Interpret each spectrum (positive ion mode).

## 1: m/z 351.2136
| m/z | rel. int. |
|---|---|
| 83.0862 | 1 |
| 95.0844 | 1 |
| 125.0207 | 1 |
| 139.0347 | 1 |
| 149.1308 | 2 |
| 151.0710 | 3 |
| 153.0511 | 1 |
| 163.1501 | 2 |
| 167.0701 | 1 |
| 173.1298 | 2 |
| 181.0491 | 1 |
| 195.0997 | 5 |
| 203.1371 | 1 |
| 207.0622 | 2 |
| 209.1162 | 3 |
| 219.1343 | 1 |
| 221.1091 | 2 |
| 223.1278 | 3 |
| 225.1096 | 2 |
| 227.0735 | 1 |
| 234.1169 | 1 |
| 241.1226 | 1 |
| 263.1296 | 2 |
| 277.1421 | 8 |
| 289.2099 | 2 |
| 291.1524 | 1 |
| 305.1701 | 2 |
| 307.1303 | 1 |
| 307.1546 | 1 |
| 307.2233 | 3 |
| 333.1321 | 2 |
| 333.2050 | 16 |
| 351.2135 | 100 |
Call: Best ion formula, uncertain: C18H32NaO5+. RT = 9.1 min

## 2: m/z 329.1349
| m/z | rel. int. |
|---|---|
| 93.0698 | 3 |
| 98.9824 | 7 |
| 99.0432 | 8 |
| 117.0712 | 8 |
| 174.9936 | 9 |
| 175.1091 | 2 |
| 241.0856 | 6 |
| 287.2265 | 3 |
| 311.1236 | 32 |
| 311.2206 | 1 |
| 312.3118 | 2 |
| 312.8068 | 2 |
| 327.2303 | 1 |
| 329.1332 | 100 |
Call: Precursor loses H2O to 311.1236. Fragments with one fitting formula: 93.0698 C7H9+. RT = 7.8 min

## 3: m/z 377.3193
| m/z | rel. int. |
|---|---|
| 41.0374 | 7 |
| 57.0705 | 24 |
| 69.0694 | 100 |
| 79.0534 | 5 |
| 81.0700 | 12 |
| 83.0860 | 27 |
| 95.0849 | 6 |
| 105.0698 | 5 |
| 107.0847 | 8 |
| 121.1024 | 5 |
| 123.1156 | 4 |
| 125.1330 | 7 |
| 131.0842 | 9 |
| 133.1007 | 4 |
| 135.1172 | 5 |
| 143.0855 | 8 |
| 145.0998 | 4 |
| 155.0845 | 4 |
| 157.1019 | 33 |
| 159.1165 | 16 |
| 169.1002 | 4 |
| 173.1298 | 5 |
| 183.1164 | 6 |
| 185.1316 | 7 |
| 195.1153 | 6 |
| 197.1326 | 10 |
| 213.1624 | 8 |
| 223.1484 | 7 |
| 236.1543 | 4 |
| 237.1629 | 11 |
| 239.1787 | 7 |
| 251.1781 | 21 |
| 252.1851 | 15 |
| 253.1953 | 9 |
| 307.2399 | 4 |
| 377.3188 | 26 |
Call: C28H41+; most likely C28H44O2 as [M+H-2H2O]+. No structure assigned. RT = 8.6 min.
Peaks: 377.3188 C28H41+ (precursor); 253.1953 C19H25+; 251.1781 C19H23+; 239.1787 C18H23+; 237.1629 C18H21+; 223.1484 C17H19+; 197.1326 C15H17+; 185.1316 C14H17+; 183.1164 C14H15+; 169.1002 C13H13+; 159.1165 C12H15+; 157.1019 C12H13+; 155.0845 C12H11+; 143.0855 C11H11+; 135.1172 C10H15+; 133.1007 C10H13+; 125.1330 C9H17+; 107.0847 C8H11+; 105.0698 C8H9+; 95.0849 C7H11+; 83.0860 C6H11+; 81.0700 C6H9+; 79.0534 C6H7+; 69.0694 C5H9+; 57.0705 C4H9+
Chance of each structure for C28H44O2 [M+H-2H2O]+: 5,6-Epoxyergosterol, CC(C)C(C)C=CC(C)C1CCC2C3=CC4OC45CC(O)CCC5(C)C3CCC21C 0.10; CC(C)C(C)C=CC(C)C1CCC2C3=CCC4(O)CC(O)CCC4(C)C3=CCC21C (in silico) 0.04; CC(C)C(C)C=CC(C)C1CCC2C3=CC(O)C4=CC(O)CCC4(C)C3CCC21C (in silico) 0.04; other 0.82

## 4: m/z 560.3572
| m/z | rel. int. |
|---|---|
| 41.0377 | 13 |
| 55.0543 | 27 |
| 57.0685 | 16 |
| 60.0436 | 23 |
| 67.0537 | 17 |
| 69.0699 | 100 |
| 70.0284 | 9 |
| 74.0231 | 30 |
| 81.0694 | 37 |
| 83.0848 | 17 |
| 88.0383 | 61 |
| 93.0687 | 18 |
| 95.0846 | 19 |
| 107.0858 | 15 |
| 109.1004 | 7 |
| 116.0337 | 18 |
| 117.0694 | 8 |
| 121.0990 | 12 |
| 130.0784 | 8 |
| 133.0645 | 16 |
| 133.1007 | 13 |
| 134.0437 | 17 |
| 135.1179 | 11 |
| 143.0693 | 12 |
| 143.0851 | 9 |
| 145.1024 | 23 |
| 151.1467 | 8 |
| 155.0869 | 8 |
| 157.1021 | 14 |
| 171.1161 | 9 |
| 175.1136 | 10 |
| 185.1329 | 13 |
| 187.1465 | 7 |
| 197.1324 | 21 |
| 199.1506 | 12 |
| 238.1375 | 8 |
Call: C32H50NO7+; most likely C32H49NO7 as [M+H]+. No structure assigned. RT = 9.1 min.
Peaks: 197.1324 C15H17+; 185.1329 C14H17+; 171.1161 C13H15+; 143.0851 C11H11+; 143.0693 C7H11O3+; 134.0437 C4H8NO4+; 133.1007 C10H13+; 133.0645 C9H9O+; 117.0694 C9H9+; 116.0337 C4H6NO3+; 109.1004 C8H13+; 107.0858 C8H11+; 95.0846 C7H11+; 88.0383 C3H6NO2+; 83.0848 C6H11+; 81.0694 C6H9+; 74.0231 C2H4NO2+; 70.0284 C3H4NO+; 69.0699 C5H9+; 67.0537 C5H7+; 60.0436 C2H6NO+; 55.0543 C4H7+; 41.0377 C3H5+

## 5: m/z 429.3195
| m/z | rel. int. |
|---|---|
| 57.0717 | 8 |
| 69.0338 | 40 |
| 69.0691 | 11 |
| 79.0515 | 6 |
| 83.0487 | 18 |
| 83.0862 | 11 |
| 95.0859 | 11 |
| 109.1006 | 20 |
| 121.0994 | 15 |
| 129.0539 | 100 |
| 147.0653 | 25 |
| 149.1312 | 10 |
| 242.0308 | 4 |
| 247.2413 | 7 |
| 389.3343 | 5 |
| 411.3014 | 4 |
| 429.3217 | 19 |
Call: Best ion formula, uncertain: C24H45O6+. RT = 7.9 min.
Peaks: 429.3217 C24H45O6+ (precursor); 247.2413 C18H31+; 147.0653 C6H11O4+; 129.0539 C6H9O3+; 109.1006 C8H13+; 95.0859 C7H11+; 83.0862 C6H11+; 83.0487 C5H7O+; 69.0691 C5H9+; 69.0338 C4H5O+

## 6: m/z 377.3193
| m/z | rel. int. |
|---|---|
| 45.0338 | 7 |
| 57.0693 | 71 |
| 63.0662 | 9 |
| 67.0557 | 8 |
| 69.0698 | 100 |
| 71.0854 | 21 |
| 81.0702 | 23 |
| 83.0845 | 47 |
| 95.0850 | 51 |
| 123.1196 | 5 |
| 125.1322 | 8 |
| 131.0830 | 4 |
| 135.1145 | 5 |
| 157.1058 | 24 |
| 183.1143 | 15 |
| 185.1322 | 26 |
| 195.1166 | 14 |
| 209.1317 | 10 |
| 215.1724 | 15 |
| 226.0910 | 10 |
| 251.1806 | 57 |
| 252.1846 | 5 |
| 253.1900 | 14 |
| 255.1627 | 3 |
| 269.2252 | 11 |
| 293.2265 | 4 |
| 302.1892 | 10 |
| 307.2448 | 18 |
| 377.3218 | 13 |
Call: C28H41+; most likely C28H44O2 as [M+H-2H2O]+. No structure assigned. RT = 8.1 min.
Peaks: 377.3218 C28H41+ (precursor); 269.2252 C20H29+; 209.1317 C16H17+; 195.1166 C15H15+; 185.1322 C14H17+; 125.1322 C9H17+; 95.0850 C7H11+; 83.0845 C6H11+; 81.0702 C6H9+; 71.0854 C5H11+; 69.0698 C5H9+; 57.0693 C4H9+
Chance of each structure for C28H44O2 [M+H-2H2O]+: 5,6-Epoxyergosterol, CC(C)C(C)C=CC(C)C1CCC2C3=CC4OC45CC(O)CCC5(C)C3CCC21C 0.10; CC(C)C(C)C=CC(C)C1CCC2C3=CCC4(O)CC(O)CCC4(C)C3=CCC21C (in silico) 0.04; CC(C)C(C)C=CC(C)C1CCC2C3=CC(O)C4=CC(O)CCC4(C)C3CCC21C (in silico) 0.04; other 0.82

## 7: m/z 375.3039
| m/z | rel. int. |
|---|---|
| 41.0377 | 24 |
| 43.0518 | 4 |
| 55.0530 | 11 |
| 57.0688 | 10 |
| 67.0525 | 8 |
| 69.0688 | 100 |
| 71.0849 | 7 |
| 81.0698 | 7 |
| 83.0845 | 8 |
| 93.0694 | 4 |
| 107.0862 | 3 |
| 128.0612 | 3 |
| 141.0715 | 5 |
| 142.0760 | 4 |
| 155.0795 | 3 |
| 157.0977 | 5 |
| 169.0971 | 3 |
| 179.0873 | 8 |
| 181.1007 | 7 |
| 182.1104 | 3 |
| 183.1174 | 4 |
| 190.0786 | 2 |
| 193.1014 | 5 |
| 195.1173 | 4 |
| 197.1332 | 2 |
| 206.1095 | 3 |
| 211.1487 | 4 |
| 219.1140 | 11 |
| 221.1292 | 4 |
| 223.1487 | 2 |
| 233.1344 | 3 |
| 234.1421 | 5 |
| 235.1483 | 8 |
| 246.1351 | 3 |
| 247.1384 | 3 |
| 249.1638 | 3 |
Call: Ion formula C28H39+; adduct and structure open. This scan alone may not settle the call. RT = 8.5 min.
Peaks: 235.1483 C18H19+; 195.1173 C15H15+; 193.1014 C15H13+; 183.1174 C14H15+; 181.1007 C14H13+; 93.0694 C7H9+; 83.0845 C6H11+; 81.0698 C6H9+; 71.0849 C5H11+; 69.0688 C5H9+; 41.0377 C3H5+

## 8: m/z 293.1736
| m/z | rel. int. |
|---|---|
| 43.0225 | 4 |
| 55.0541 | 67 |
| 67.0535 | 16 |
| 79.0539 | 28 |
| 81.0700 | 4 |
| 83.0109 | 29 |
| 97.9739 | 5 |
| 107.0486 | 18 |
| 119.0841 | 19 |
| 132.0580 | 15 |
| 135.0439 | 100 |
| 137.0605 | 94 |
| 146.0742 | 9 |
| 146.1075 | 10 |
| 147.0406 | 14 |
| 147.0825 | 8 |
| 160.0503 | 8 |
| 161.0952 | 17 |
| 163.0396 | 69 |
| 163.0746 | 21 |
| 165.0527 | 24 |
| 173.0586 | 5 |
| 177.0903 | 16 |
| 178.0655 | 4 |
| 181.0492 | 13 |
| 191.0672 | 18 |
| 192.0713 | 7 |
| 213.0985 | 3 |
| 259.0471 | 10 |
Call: Best ion formula, uncertain: C17H25O4+. RT = 7.9 min.
Peaks: 181.0492 C9H9O4+; 177.0903 C11H13O2+; 163.0746 C10H11O2+; 163.0396 C9H7O3+; 161.0952 C11H13O+; 137.0605 C8H9O2+; 135.0439 C8H7O2+; 107.0486 C7H7O+; 79.0539 C6H7+; 67.0535 C5H7+; 55.0541 C4H7+

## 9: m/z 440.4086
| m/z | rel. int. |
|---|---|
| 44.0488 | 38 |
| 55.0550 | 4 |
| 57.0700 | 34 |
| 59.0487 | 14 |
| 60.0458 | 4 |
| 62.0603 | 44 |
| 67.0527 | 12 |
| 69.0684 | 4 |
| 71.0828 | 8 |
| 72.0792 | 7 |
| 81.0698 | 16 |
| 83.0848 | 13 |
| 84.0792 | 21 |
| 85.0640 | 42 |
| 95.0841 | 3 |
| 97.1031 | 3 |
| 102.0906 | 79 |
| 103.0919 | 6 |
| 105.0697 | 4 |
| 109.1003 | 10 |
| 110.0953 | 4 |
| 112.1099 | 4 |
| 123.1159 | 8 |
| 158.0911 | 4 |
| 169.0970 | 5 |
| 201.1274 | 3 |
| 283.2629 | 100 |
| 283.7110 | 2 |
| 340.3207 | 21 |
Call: C27H54NO3+; most likely C27H53NO3 as [M+H]+. No structure assigned. RT = 8.1 min.
Peaks: 340.3207 C21H42NO2+; 283.2629 C18H35O2+; 123.1159 C9H15+; 109.1003 C8H13+; 102.0906 C5H12NO+; 85.0640 C5H9O+; 83.0848 C6H11+; 81.0698 C6H9+; 62.0603 C2H8NO+; 59.0487 C3H7O+; 57.0700 C4H9+; 44.0488 C2H6N+

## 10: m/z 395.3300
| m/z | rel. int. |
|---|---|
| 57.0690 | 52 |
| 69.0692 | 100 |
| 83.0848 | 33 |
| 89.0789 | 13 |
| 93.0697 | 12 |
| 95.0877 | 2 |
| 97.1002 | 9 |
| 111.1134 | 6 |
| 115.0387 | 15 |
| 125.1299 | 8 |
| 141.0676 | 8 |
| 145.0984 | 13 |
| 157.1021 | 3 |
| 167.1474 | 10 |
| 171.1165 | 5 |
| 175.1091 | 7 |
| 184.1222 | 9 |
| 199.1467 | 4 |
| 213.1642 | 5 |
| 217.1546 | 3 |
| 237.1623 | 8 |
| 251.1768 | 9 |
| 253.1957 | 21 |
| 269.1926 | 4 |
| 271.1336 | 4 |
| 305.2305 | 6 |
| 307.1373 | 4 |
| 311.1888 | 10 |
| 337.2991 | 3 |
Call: Best ion formula, uncertain: C28H43O+. RT = 8.4 min.
Peaks: 253.1957 C19H25+; 213.1642 C16H21+; 171.1165 C13H15+; 97.1002 C7H13+; 93.0697 C7H9+; 83.0848 C6H11+; 69.0692 C5H9+; 57.0690 C4H9+

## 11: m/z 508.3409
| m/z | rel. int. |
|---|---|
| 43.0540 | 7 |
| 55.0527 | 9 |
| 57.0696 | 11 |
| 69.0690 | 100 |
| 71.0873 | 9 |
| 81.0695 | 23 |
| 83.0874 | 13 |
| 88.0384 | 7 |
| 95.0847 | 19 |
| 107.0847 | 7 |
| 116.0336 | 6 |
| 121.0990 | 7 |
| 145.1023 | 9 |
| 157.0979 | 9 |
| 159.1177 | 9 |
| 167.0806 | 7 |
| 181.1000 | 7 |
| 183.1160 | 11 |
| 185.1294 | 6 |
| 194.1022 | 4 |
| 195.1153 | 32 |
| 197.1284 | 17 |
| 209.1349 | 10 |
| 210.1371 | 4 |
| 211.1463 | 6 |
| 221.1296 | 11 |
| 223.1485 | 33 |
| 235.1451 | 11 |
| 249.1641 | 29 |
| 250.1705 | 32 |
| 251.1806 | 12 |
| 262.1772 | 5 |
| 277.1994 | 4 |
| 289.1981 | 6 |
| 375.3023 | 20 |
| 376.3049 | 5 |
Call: Fragments with one fitting formula: 116.0336 C4H6NO3+, 107.0847 C8H11+, 95.0847 C7H11+, 81.0695 C6H9+, 57.0696 C4H9+, 43.0540 C3H7+. RT = 8.6 min

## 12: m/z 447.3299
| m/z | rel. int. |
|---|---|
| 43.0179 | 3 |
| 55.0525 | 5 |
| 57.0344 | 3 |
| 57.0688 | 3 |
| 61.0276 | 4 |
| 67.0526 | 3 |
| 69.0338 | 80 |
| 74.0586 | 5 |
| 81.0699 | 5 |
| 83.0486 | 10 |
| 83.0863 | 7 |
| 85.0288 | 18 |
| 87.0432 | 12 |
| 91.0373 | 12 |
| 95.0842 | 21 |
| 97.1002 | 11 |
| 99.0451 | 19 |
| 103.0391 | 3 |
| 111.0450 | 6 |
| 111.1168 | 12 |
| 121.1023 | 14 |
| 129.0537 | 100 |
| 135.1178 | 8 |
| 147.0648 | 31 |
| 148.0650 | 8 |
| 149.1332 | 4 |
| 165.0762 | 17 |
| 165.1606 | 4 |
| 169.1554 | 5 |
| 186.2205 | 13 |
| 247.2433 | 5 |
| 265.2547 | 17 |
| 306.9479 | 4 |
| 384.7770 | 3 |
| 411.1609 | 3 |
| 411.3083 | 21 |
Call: Precursor loses 2 H2O to 411.3083. Fragments with one fitting formula: 111.1168 C8H15+, 85.0288 C4H5O2+, 81.0699 C6H9+, 69.0338 C4H5O+. RT = 7.9 min

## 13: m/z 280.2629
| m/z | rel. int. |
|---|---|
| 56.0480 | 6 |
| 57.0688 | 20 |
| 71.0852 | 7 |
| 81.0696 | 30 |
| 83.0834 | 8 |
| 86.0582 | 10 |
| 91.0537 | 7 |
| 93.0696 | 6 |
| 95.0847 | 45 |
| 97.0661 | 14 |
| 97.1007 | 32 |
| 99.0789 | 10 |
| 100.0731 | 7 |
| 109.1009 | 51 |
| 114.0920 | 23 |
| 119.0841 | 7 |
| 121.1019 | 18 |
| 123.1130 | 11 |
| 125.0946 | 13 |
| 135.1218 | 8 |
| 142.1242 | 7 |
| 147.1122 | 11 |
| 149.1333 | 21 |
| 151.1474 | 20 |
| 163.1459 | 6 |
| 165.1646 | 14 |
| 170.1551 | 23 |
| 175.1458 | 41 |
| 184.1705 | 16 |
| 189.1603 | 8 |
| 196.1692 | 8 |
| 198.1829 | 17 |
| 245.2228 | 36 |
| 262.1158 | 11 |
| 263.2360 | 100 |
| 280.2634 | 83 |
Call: Tentatively the lipid FA 18:2 amide (C18H33NO, [M+H]+). This scan alone may not settle the call. RT = 8.2 min.
Peaks: 280.2634 C18H34NO+ (precursor); 263.2360 C18H31O+ loss of NH3; 196.1692 C12H22NO+ loss of C6H12; 165.1646 C12H21+; 151.1474 C11H19+; 149.1333 C11H17+; 121.1019 C9H13+; 114.0920 C6H12NO+; 109.1009 C8H13+; 97.1007 C7H13+; 95.0847 C7H11+; 93.0696 C7H9+; 91.0537 C7H7+; 81.0696 C6H9+; 71.0852 C5H11+

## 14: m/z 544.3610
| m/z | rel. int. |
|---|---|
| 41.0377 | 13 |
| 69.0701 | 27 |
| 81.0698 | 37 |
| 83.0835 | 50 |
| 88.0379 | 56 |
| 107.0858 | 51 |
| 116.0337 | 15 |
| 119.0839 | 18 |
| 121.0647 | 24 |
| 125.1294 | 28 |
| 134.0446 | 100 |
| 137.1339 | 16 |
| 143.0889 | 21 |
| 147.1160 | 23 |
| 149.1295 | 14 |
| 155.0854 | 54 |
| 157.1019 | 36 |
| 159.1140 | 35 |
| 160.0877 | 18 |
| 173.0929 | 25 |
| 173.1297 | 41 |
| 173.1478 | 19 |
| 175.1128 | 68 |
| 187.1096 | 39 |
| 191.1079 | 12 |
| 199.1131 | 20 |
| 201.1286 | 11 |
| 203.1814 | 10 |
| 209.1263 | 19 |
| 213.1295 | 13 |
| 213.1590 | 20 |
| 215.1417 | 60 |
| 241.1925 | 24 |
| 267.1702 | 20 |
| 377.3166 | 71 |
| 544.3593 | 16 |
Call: Fragments with one fitting formula: 155.0854 C12H11+, 147.1160 C11H15+, 121.0647 C8H9O+, 116.0337 C4H6NO3+, 107.0858 C8H11+, 81.0698 C6H9+, 69.0701 C5H9+. RT = 8.1 min

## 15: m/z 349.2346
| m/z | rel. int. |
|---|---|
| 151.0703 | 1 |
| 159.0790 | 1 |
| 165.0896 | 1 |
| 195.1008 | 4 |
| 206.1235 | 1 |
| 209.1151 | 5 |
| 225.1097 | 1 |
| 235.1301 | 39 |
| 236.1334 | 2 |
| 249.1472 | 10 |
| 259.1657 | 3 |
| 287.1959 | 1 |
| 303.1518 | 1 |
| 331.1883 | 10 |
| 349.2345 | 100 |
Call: Unassigned. RT = 8.7 min

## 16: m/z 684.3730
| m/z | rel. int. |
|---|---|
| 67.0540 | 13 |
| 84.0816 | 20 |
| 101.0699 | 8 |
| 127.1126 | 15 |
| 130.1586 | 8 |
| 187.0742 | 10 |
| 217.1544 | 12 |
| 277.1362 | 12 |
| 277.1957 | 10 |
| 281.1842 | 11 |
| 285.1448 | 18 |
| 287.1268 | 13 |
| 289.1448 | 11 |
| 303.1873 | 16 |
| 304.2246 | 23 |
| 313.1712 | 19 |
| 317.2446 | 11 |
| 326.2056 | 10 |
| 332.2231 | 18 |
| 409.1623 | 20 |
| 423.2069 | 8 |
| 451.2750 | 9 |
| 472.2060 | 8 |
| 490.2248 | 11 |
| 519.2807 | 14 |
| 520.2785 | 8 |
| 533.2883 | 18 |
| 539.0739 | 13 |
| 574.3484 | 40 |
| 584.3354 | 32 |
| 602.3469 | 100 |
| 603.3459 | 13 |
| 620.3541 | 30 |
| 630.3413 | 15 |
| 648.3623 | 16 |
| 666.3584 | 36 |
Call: Best ion formula, uncertain: C38H54NO10+. RT = 8.5 min.
Peaks: 630.3413 C38H48NO7+ loss of 3 H2O; 620.3541 C34H52O10+•; 602.3469 C37H48NO6+ loss of CH6O4; 584.3354 C37H46NO5+; 574.3484 C33H50O8+•; 533.2883 C33H41O6+; 519.2807 C28H41NO8+•; 409.1623 C24H25O6+; 332.2231 C20H30NO3+; 289.1448 C20H19NO+•; 287.1268 C17H19O4+; 277.1957 C21H25+; 187.0742 C12H11O2+; 130.1586 C8H20N+; 127.1126 C8H15O+; 84.0816 C5H10N+; 67.0540 C5H7+

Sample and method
Sample origin: Penicillium atrosanguineum
Instrument: 6545 Q-TOF LC/MS
Preparation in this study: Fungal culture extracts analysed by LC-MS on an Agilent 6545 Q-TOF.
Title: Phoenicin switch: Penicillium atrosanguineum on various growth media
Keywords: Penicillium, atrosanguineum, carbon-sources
